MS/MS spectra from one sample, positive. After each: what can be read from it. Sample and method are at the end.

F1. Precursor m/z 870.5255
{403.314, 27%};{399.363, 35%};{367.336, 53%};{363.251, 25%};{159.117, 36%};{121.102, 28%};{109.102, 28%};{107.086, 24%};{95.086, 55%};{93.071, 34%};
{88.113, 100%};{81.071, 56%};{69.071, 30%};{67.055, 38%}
Low-mass fragments fit 109.102 C8H13+, 107.086 C8H11+, 95.086 C7H11+, 93.071 C7H9+, 88.113 C5H14N+, 81.071 C6H9+, 69.071 C5H9+, 67.055 C5H7+. Retention 15.7 min.

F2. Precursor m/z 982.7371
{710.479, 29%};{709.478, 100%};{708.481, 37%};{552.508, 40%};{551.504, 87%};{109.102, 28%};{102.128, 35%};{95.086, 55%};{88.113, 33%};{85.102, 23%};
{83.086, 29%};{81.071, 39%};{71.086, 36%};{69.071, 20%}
Low-mass fragments fit 109.102 C8H13+, 102.128 C6H16N+, 95.086 C7H11+, 88.113 C5H14N+, 85.102 C6H13+, 83.086 C6H11+, 81.071 C6H9+, 71.086 C5H11+, 69.071 C5H9+. Retention 15.6 min.

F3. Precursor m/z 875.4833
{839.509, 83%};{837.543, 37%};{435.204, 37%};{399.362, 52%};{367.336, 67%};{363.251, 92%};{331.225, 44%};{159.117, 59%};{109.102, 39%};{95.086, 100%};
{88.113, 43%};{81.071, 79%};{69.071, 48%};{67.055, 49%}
Losses from the precursor: HCl to 839.509. Low-mass fragments fit 109.102 C8H13+, 95.086 C7H11+, 88.113 C5H14N+, 81.071 C6H9+, 69.071 C5H9+, 67.055 C5H7+. Retention 15.6 min.

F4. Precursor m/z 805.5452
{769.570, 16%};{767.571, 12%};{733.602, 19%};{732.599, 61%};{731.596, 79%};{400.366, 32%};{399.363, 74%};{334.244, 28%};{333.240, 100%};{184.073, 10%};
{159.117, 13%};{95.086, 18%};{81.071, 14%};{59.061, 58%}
Losses from the precursor: HCl to 769.570. Low-mass fragments fit 95.086 C7H11+, 81.071 C6H9+, 59.061 C2H7N2+. Retention 15.6 min.

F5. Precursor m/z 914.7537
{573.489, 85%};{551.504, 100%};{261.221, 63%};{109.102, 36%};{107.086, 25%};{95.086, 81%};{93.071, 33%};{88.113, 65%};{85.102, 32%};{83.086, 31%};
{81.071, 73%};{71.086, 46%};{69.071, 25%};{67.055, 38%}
Low-mass fragments fit 95.086 C7H11+, 93.071 C7H9+, 88.113 C5H14N+, 85.102 C6H13+, 83.086 C6H11+, 81.071 C6H9+, 71.086 C5H11+, 69.071 C5H9+, 67.055 C5H7+. Retention 15.7 min.

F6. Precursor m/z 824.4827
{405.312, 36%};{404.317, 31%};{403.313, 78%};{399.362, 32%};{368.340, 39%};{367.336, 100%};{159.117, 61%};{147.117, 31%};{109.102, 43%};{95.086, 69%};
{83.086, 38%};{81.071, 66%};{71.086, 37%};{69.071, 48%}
Low-mass fragments fit 95.086 C7H11+, 83.086 C6H11+, 81.071 C6H9+, 71.086 C5H11+, 69.071 C5H9+. Retention 15.6 min.

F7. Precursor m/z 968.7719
{624.508, 27%};{623.505, 100%} = C41H67O4+;{131.086, 28%} = C10H11+;{119.086, 22%} = C9H11+;{117.070, 22%} = C9H9+;{105.070, 26%} = C8H9+;{95.086, 36%} = C7H11+;{93.071, 31%} = C7H9+;{91.055, 53%} = C7H7+;{88.113, 18%};
{81.071, 37%} = C6H9+;{79.055, 35%} = C6H7+;{71.086, 17%} = C5H11+;{67.055, 32%} = C5H7+
Ion formula probably C63H102NO6+. A better scan would help confirm this. (p = 0.83). Retention 15.7 min.

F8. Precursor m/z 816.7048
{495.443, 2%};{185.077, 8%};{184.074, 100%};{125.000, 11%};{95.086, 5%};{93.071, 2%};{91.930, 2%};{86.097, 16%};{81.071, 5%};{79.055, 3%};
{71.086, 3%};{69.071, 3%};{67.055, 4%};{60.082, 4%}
Tentatively the lipid SM 42:1;O2 (C47H95N2O6P, [M+H]+). The selected precursor is its M+1 isotope peak. (p = 0.66). Retention 15.7 min.

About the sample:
Organism: Homo sapiens
Instrument: Q-Exactive
Study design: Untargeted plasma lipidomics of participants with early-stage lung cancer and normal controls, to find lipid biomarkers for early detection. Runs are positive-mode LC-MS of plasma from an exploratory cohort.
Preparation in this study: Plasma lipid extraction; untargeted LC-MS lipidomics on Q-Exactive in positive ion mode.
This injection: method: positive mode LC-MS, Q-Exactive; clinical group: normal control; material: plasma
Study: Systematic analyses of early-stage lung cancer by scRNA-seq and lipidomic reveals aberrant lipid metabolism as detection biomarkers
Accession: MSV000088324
